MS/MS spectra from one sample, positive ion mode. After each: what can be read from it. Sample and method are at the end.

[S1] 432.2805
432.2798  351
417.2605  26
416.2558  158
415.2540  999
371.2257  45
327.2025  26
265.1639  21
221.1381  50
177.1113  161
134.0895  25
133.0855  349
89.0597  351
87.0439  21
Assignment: Likely Nonaethylene glycol, OCCOCCOCCOCCOCCOCCOCCOCCOCCO (C18H38O10, [M+NH4]+). It comes off at 2.6 min.
Chance of each structure for C18H38O10 [M+NH4]+: Nonaethylene glycol, OCCOCCOCCOCCOCCOCCOCCOCCOCCO, p=87%; something else, p=13%
Assigned peaks: m/z 432.2798 precursor; m/z 415.2540 C18H39O10+ loss of NH3; m/z 371.2257 C16H35O9+ from *OCCOCCOCCOCCOCCOCCOCCOCCO; m/z 221.1381 C10H21O5+ from *CCOCCOCCOCCOCCO; m/z 177.1113 C8H17O4+ from *CCOCCOCCOCCO; m/z 133.0855 C6H13O3+ from *CCOCCOCCO; m/z 89.0597 C4H9O2+ from *CCOCCO

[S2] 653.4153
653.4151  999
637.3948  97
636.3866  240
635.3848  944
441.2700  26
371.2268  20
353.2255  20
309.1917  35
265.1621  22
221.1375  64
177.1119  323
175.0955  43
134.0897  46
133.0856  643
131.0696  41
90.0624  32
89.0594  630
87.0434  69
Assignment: Low-mass fragments fit 89.0594 C4H9O2+, 87.0434 C4H7O2+. Possible markers: 89.0594 (polyethylene glycol unit). It comes off at 3.0 min.

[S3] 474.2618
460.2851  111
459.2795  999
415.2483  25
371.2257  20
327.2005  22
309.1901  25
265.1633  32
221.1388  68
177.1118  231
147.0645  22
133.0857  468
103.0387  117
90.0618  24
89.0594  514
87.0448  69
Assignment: Low-mass fragments fit 103.0387 C4H7O3+, 89.0594 C4H9O2+, 87.0448 C4H7O2+. Possible markers: 89.0594 (polyethylene glycol unit). It comes off at 2.7 min.

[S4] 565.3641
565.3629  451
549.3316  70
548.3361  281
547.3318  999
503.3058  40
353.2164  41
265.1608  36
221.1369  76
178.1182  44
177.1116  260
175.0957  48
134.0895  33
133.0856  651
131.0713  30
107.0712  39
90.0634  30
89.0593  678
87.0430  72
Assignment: Low-mass fragments fit 89.0593 C4H9O2+, 87.0430 C4H7O2+. Possible markers: 89.0593 (polyethylene glycol unit). It comes off at 2.8 min.

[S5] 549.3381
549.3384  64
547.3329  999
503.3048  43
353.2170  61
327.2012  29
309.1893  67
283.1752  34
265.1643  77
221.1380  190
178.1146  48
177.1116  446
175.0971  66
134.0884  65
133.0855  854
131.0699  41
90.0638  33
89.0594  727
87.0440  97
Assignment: Low-mass fragments fit 89.0594 C4H9O2+, 87.0440 C4H7O2+. Possible markers: 89.0594 (polyethylene glycol unit). It comes off at 2.9 min.

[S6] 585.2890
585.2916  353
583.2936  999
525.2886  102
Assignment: Ion formula probably C24H50KO13+. A better scan would help confirm this. Much of the strong signal is not assigned to this ion. It comes off at 2.9 min.

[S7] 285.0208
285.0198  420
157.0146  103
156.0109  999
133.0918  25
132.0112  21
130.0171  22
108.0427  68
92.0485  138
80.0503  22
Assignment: Likely Sulfachloropyridazine, Nc1ccc(S(=O)(=O)Nc2ccc(Cl)nn2)cc1 (C10H9ClN4O2S, [M+H]+). Class: Benzene and substituted derivatives. It comes off at 2.7 min.
Chance of each structure for C10H9ClN4O2S [M+H]+: Sulfachloropyridazine, Nc1ccc(S(=O)(=O)Nc2ccc(Cl)nn2)cc1, p=89%; Sulfaclozine, Nc1ccc(S(=O)(=O)Nc2cncc(Cl)n2)cc1, p=4%; something else, p=7%
Assigned peaks: m/z 285.0198 precursor; m/z 156.0109 C6H6NO2S+ from *S(=O)(=O)c1ccc(N)cc1; m/z 92.0485 C6H6N+ from *c1ccc(N)cc1

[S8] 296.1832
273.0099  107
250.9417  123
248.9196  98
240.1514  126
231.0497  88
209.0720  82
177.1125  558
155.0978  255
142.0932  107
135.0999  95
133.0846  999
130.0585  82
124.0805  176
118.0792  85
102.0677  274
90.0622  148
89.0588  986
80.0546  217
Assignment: Low-mass fragments fit 89.0588 C4H9O2+. Possible markers: 89.0588 (polyethylene glycol unit). It comes off at 3.0 min.

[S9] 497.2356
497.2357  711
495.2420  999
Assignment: Ion formula probably C20H42KO11+. This ion alone may not settle the call. Much of the strong signal is not assigned to this ion. It comes off at 2.7 min.

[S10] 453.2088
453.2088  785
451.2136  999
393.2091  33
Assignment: Ion formula C18H38KO10+; adduct and structure open. This ion alone may not settle the call. Much of the strong signal is not assigned to this ion. It comes off at 2.6 min.

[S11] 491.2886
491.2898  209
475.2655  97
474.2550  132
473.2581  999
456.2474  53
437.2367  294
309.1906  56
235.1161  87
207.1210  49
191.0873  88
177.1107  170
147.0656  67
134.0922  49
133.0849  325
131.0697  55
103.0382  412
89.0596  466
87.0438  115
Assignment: Ion formula probably C28H44O5P+. This spectrum alone may not be enough to confirm it. It comes off at 2.7 min.

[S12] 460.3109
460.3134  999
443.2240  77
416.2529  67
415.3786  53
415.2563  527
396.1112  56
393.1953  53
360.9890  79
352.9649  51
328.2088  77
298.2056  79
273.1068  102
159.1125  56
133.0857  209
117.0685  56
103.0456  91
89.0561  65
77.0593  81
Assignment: Ion formula probably C20H46NO10+. A better scan would help confirm this. It comes off at 2.6 min.

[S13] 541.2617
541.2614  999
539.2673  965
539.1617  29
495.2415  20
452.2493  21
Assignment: Ion formula probably C22H46KO12+. This ion alone may not settle the call. It comes off at 2.8 min.

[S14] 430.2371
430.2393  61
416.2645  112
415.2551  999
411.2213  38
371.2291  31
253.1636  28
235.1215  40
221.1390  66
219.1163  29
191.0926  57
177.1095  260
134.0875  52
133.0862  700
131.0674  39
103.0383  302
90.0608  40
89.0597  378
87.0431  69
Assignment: Low-mass fragments fit 133.0862 C6H13O3+, 103.0383 C4H7O3+, 89.0597 C4H9O2+, 87.0431 C4H7O2+. Possible markers: 133.0862 (polyethylene glycol unit), 89.0597 (polyethylene glycol unit). It comes off at 2.6 min.

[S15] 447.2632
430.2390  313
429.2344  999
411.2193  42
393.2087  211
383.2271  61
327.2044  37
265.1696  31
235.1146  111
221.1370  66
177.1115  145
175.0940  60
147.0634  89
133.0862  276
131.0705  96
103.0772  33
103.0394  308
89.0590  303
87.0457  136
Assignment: Low-mass fragments fit 133.0862 C6H13O3+, 131.0705 C6H11O3+, 103.0394 C4H7O3+, 89.0590 C4H9O2+. Possible markers: 133.0862 (polyethylene glycol unit), 89.0590 (polyethylene glycol unit). It comes off at 2.6 min.

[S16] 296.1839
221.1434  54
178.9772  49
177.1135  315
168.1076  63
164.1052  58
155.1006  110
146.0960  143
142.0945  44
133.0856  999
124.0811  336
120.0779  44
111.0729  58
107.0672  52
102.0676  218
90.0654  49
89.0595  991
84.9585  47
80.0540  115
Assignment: Ion formula probably C16H26NO4+. A better scan would help confirm this. It comes off at 2.9 min.
Assigned peaks: m/z 146.0960 C10H12N+ loss of C6H14O4

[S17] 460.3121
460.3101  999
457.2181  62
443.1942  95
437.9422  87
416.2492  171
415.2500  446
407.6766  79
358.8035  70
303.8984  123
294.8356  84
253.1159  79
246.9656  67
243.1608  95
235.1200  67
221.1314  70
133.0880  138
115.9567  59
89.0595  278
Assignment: Ion formula probably C20H46NO10+. A better scan would help confirm this. It comes off at 2.6 min.

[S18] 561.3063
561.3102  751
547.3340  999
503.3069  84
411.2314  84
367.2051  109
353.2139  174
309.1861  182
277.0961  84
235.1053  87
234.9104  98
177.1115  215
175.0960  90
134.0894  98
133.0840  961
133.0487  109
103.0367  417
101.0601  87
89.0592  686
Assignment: Low-mass fragments fit 101.0601 C5H9O2+, 89.0592 C4H9O2+. Possible markers: 89.0592 (polyethylene glycol unit). It comes off at 2.9 min.

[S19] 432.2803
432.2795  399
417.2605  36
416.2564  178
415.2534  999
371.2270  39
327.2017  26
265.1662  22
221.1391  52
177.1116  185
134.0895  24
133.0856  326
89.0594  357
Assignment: Likely Nonaethylene glycol, OCCOCCOCCOCCOCCOCCOCCOCCOCCO (C18H38O10, [M+NH4]+). It comes off at 2.6 min.
Chance of each structure for C18H38O10 [M+NH4]+: Nonaethylene glycol, OCCOCCOCCOCCOCCOCCOCCOCCOCCO, p=87%; something else, p=13%
Assigned peaks: m/z 432.2795 precursor; m/z 415.2534 C18H39O10+ loss of NH3; m/z 221.1391 C10H21O5+ from *CCOCCOCCOCCOCCO; m/z 177.1116 C8H17O4+ from *CCOCCOCCOCCO; m/z 133.0856 C6H13O3+ from *CCOCCOCCO; m/z 89.0594 C4H9O2+ from *CCOCCO

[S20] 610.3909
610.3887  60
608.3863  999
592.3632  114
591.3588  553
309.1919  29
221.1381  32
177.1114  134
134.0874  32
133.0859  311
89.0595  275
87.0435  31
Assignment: Low-mass fragments fit 133.0859 C6H13O3+, 89.0595 C4H9O2+. Possible markers: 133.0859 (polyethylene glycol unit), 89.0595 (polyethylene glycol unit). It comes off at 3.0 min.

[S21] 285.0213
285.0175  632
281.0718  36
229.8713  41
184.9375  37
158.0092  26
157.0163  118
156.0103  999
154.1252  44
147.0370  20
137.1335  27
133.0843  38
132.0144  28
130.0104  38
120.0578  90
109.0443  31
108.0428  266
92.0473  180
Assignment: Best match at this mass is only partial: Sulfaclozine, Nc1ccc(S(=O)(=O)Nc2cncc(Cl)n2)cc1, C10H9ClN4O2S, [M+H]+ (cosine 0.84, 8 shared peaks). It comes off at 2.8 min.

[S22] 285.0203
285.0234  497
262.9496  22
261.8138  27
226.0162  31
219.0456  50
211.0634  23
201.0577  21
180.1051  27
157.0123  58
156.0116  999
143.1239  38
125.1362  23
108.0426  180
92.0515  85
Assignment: Likely Sulfachloropyridazine, Nc1ccc(S(=O)(=O)Nc2ccc(Cl)nn2)cc1 or a close isomer (C10H9ClN4O2S, [M+H]+). A better scan would help confirm this. It comes off at 2.7 min.
Chance of each structure for C10H9ClN4O2S [M+H]+: Sulfaclozine, Nc1ccc(S(=O)(=O)Nc2cncc(Cl)n2)cc1, p=30%; Sulfachloropyridazine, Nc1ccc(S(=O)(=O)Nc2ccc(Cl)nn2)cc1, p=23%; sulfachlorpyrazine, Nc1ccc(S(=O)(=O)Nc2cnc(Cl)cn2)cc1, p=3%; something else, p=44%
Assigned peaks: m/z 285.0234 precursor; m/z 156.0116 C6H6NO2S+ loss of C4H4ClN3; m/z 108.0426 C4H4N4+•

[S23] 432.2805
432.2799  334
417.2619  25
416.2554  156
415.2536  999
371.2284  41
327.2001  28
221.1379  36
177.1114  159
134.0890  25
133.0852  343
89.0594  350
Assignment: Likely Nonaethylene glycol, OCCOCCOCCOCCOCCOCCOCCOCCOCCO (C18H38O10, [M+NH4]+). It comes off at 2.6 min.
Chance of each structure for C18H38O10 [M+NH4]+: Nonaethylene glycol, OCCOCCOCCOCCOCCOCCOCCOCCOCCO, p=87%; something else, p=13%
Assigned peaks: m/z 432.2799 precursor; m/z 415.2536 C18H39O10+ loss of NH3; m/z 371.2284 C16H35O9+ from *OCCOCCOCCOCCOCCOCCOCCOCCO; m/z 177.1114 C8H17O4+ from *CCOCCOCCOCCO; m/z 133.0852 C6H13O3+ from *CCOCCOCCO; m/z 89.0594 C4H9O2+ from *CCOCCO

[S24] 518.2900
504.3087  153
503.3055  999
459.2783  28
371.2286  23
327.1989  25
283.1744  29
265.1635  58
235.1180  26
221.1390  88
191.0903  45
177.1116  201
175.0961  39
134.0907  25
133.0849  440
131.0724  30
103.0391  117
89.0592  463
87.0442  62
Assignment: Low-mass fragments fit 103.0391 C4H7O3+, 89.0592 C4H9O2+, 87.0442 C4H7O2+. Possible markers: 89.0592 (polyethylene glycol unit). It comes off at 2.8 min.

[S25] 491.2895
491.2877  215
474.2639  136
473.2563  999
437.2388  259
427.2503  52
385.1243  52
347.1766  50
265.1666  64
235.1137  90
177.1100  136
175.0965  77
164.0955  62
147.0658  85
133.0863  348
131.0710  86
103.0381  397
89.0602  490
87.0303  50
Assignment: Ion formula probably C28H44O5P+. This spectrum alone may not be enough to confirm it. It comes off at 2.7 min.

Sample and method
Organism: Homo sapiens
Instrument: maXis
Study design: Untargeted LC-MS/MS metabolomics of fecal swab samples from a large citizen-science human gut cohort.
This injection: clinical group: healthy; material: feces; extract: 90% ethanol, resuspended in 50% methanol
Data set: AmericanGut3K dataset
Repository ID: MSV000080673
